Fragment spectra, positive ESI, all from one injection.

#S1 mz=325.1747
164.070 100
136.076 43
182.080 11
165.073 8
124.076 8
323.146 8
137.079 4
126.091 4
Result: Best ion formula, uncertain: C16H25N2O5+. This spectrum alone may not be enough to confirm it. Elutes at 3.7 min.
Peaks: 182.080: C9H12NO3+ | 164.070: C9H10NO2+ | 136.076: C8H10NO+ | 124.076: C7H10NO+

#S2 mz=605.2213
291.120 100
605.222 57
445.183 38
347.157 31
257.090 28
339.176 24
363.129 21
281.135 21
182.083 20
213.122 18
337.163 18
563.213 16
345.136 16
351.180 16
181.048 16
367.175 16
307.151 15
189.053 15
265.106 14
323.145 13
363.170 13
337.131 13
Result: [M+Na]+ of C28H38O13; a weak lead is Lyoniresinol 9'-glucoside, COc1cc(C2c3c(cc(OC)c(O)c3OC)CC(CO)C2COC2OC(CO)C(O)C(O)C2O)cc(OC)c1O or something close to it. This scan alone may not settle the call. Elutes at 3.8 min.
Possible structures for C28H38O13 [M+Na]+ (probability): Lyoniresinol 9'-glucoside, COc1cc(C2c3c(cc(OC)c(O)c3OC)CC(CO)C2COC2OC(CO)C(O)C(O)C2O)cc(OC)c1O, p=63% | Lyoniresinol 9-glucoside, COc1cc(C2c3c(cc(OC)c(O)c3OC)CC(COC3OC(CO)C(O)C(O)C3O)C2CO)cc(OC)c1O, p=7% | not listed, p=30%
Peaks: 605.222: C28H38NaO13+ precursor | 347.157: C12H27O11+ | 337.131: C17H21O7+ | 257.090: C8H17O9+

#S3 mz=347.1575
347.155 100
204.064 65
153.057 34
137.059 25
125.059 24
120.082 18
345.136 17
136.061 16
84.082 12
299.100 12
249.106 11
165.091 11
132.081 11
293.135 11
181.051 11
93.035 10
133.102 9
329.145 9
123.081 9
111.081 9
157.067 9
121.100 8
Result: Neutral losses: H2O to 329.145. Small ions: 84.082 C5H10N+. Possible markers: 84.082 (lysine or pipecolate immonium). Elutes at 3.8 min.

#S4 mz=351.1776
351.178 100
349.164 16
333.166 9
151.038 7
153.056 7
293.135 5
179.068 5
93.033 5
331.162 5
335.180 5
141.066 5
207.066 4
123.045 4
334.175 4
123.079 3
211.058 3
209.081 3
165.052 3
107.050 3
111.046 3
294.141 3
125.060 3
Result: Best ion formula, uncertain: C17H28NaO6+. This spectrum alone may not be enough to confirm it. Elutes at 3.8 min.
Peaks: 351.178: C17H28NaO6+ precursor | 333.166: C17H26NaO5+ (H2O lost) | 293.135: C14H22NaO5+ (C3H6O lost) | 211.058: C8H12NaO5+ | 207.066: C9H12NaO4+ | 179.068: C8H12NaO3+ | 165.052: C7H10NaO3+ | 153.056: C8H9O3+ | 125.060: C7H9O2+ | 123.045: C7H7O2+ | 107.050: C7H7O+

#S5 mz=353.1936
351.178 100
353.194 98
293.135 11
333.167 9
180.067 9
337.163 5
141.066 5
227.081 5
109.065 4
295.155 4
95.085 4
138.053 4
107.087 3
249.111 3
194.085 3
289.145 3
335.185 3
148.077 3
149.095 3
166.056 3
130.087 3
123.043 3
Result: No confident match or formula. Elutes at 3.8 min.

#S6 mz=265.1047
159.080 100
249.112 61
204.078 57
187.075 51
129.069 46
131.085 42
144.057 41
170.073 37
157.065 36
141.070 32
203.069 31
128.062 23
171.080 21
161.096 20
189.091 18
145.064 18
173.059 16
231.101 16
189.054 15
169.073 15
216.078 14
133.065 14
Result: Ranked ion formulas (unconfirmed): C12H16F3O3+, score 0.13. Elutes at 3.8 min.

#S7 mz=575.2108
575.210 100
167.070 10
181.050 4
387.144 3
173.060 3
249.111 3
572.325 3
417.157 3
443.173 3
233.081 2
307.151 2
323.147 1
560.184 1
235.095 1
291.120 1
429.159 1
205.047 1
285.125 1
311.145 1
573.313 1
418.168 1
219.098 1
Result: Best ion formula, uncertain: C27H36NaO12+. Elutes at 3.9 min.
Possible structures for C27H36O12 [M+Na]+ (probability): Lyoniside, COc1cc(C2c3c(cc(OC)c(O)c3OC)CC(CO)C2COC2OCC(O)C(O)C2O)cc(OC)c1O, p=23% | not listed, p=77%
Peaks: 575.210: C27H36NaO12+ precursor | 429.159: C23H25O8+ | 219.098: C11H16NaO3+ | 205.047: C9H10NaO4+ | 173.060: C11H9O2+

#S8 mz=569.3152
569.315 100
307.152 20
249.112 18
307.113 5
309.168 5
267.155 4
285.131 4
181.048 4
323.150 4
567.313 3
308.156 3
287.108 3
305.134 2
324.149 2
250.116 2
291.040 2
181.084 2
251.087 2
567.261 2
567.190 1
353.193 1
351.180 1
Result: Tentatively dodecaethylene glycol, OCCOCCOCCOCCOCCOCCOCCOCCOCCOCCOCCOCCO (C24H50O13, [M+Na]+). This ion alone may not settle the call. Elutes at 3.9 min.

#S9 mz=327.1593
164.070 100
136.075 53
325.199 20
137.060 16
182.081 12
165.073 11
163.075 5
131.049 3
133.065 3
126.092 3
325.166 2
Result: The ion is C20H23O4+. This scan alone may not settle the call. Much of the strong signal is not assigned to this ion. Elutes at 4.0 min.

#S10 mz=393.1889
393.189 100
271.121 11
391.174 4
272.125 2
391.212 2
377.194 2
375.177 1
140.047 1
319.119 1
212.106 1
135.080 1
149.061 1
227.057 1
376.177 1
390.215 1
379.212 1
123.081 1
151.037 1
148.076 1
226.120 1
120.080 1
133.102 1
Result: Neutral losses: H2O to 375.177. Ranked ion formulas (unconfirmed): C16H29N2O9+, score 0.43. Elutes at 4.0 min.

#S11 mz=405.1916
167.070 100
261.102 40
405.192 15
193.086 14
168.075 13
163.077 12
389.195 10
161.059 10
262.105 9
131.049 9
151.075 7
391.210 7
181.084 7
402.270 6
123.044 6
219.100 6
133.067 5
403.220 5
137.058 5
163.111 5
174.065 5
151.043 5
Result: Ion C22H29O7+, likely [M+H]+ of C22H28O7; structure open. Elutes at 4.0 min.
Possible structures for C22H28O7 [M+H]+ (probability): COc1cc(CCC(=O)CC(O)CCc2cc(OC)c(O)c(OC)c2)ccc1O, p=15% | not listed, p=85%
Peaks: 405.192: C22H29O7+ precursor | 219.100: C13H15O3+ | 193.086: C11H13O3+ | 181.084: C10H13O3+ | 167.070: C9H11O3+ | 163.111: C11H15O+ | 163.077: C10H11O2+ | 161.059: C10H9O2+ | 151.075: C9H11O2+ | 133.067: C9H9O+ | 131.049: C9H7O+ | 123.044: C7H7O2+

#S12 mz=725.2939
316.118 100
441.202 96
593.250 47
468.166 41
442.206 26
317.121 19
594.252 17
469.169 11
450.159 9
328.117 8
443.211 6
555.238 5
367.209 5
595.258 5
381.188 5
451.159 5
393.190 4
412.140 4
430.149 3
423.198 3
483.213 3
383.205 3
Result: Best ion formula, uncertain: C37H45N2O13+. Elutes at 4.1 min.
Peaks: 593.250: C32H37N2O9+ | 468.166: C25H26NO8+ | 328.117: C18H18NO5+ | 316.118: C17H18NO5+

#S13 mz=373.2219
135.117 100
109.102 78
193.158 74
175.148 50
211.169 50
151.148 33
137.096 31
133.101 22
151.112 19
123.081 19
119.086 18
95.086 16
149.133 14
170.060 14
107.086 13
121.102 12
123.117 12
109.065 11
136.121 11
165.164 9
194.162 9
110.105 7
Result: Ion C19H33O7+, likely [M+H]+ of C19H32O7; structure open. Class: Fatty Acyls. Elutes at 4.2 min.
Possible structures for C19H32O7 [M+H]+ (probability): CC1=CC(=O)CC(C)(C)C1CCC(C)OC1OC(CO)C(O)C(O)C1O, p=12% | not listed, p=88%
Peaks: 211.169: C13H23O2+ | 193.158: C13H21O+ | 175.148: C13H19+ | 165.164: C12H21+ | 151.148: C11H19+ | 151.112: C10H15O+ | 149.133: C11H17+ | 137.096: C9H13O+ | 135.117: C10H15+ | 133.101: C10H13+ | 123.117: C9H15+ | 123.081: C8H11O+ | 121.102: C9H13+ | 119.086: C9H11+ | 109.102: C8H13+ | 109.065: C7H9O+ | 107.086: C8H11+ | 95.086: C7H11+

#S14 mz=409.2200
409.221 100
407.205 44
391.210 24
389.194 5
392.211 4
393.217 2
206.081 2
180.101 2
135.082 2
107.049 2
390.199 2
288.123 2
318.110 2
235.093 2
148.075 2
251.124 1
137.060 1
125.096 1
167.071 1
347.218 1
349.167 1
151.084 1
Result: Neutral losses: H2O to 391.210. Ranked ion formulas (unconfirmed): C17H33N2O9+, score 0.48; C20H34NaO7+, score 0.39. Elutes at 4.2 min.

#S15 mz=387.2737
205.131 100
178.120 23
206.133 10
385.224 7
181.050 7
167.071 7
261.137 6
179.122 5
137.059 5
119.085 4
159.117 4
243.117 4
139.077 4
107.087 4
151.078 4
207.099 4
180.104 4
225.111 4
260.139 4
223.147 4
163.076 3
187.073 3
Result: The ion is C20H36N4NaO2+. This scan alone may not settle the call. Elutes at 4.3 min.
Peaks: 205.131: C10H18N2NaO+ | 178.120: C9H17NNaO+ | 159.117: C12H15+

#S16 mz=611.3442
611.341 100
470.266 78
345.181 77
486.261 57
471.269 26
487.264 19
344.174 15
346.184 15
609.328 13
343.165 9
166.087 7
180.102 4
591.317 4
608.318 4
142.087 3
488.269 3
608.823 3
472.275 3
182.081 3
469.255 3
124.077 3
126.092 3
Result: Best ion formula, uncertain: C33H47N4O7+. Elutes at 4.3 min.
Peaks: 611.341: C33H47N4O7+ precursor | 180.102: C10H14NO2+ | 166.087: C9H12NO2+ | 142.087: C7H12NO2+

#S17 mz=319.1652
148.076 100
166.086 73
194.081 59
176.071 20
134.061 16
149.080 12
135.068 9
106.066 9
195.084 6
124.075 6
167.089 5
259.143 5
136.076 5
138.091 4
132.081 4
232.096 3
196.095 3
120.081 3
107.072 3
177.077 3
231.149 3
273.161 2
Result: Ion C17H23N2O4+, likely [M+H]+ of C17H22N2O4; structure open. Elutes at 4.4 min.
Peaks: 259.143: C15H19N2O2+ (C2H4O2 lost) | 194.081: C10H12NO3+ | 176.071: C10H10NO2+ | 166.086: C9H12NO2+ | 148.076: C9H10NO+ | 138.091: C8H12NO+ | 136.076: C8H10NO+ | 134.061: C8H8NO+ | 132.081: C9H10N+ | 124.075: C7H10NO+ | 106.066: C7H8N+

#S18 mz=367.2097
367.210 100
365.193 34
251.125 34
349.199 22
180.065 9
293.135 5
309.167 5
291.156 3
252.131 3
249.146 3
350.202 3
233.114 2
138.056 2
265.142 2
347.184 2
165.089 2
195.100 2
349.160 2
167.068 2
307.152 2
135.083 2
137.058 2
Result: Best ion formula, uncertain: C18H32NaO6+. Elutes at 4.4 min.
Peaks: 367.210: C18H32NaO6+ precursor | 349.199: C18H30NaO5+ (H2O lost) | 307.152: C15H24NaO5+ (C3H8O lost) | 293.135: C14H22NaO5+ (C4H10O lost) | 291.156: C15H24NaO4+ (C3H8O2 lost) | 251.125: C12H20NaO4+ | 233.114: C12H18NaO3+ | 195.100: C9H16NaO3+ | 167.068: C7H12NaO3+ | 165.089: C8H14NaO2+

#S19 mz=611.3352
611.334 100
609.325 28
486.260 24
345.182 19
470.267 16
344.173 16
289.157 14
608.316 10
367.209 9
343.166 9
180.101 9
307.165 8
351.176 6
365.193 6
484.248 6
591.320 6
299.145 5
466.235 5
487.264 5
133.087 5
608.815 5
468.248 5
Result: No annotation. Elutes at 4.4 min.

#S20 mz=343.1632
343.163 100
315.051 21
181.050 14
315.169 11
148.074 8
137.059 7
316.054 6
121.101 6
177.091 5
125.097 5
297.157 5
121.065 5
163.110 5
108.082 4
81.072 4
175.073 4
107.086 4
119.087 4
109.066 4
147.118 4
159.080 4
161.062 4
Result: Ion C17H24N2NaO4+, likely [M+Na]+ of C17H24N2O4; structure open. This ion alone may not settle the call. Elutes at 4.5 min.
Peaks: 343.163: C17H24N2NaO4+ precursor | 315.169: C16H24N2NaO3+ (CO lost) | 297.157: C16H22N2NaO2+ (CH2O2 lost) | 181.050: C9H9O4+ | 161.062: C10H9O2+ | 148.074: C7H11NNaO+ | 147.118: C11H15+ | 125.097: C8H13O+ | 121.065: C8H9O+ | 119.087: C9H11+ | 109.066: C7H9O+ | 108.082: C7H10N+ | 107.086: C8H11+ | 81.072: C6H9+

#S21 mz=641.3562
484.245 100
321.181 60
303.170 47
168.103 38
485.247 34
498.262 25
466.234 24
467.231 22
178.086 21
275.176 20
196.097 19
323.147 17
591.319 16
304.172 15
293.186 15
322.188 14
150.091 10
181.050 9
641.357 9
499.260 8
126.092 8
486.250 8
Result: Best ion formula, uncertain: C34H49N4O8+. This ion alone may not settle the call. Elutes at 4.5 min.
Peaks: 641.357: C34H49N4O8+ precursor | 591.319: C33H43N4O6+ (CH6O2 lost) | 467.231: C25H31N4O5+ | 322.188: C14H28NO7+ | 196.097: C10H14NO3+ | 178.086: C10H12NO2+ | 168.103: C9H14NO2+ | 150.091: C9H12NO+ | 126.092: C7H12NO+

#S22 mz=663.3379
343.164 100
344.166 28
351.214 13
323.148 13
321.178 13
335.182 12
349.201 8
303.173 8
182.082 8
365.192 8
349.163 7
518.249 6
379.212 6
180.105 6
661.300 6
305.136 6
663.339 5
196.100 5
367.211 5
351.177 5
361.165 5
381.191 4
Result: Ion C34H48N4NaO8+, likely [2M+Na]+ of C17H24N2O4; structure open. This ion alone may not settle the call. Elutes at 4.5 min.
Peaks: 663.339: C34H48N4NaO8+ precursor | 182.082: C9H12NO3+ | 180.105: C10H14NO2+

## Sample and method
Organism: Homo sapiens
Instrument: maXis
Preparation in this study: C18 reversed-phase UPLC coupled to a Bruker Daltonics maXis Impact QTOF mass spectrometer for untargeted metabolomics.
Method: C18 RP-UPLC, Bruker maXis Impact
Dataset: ONR Fecal match - ONR Plasma match
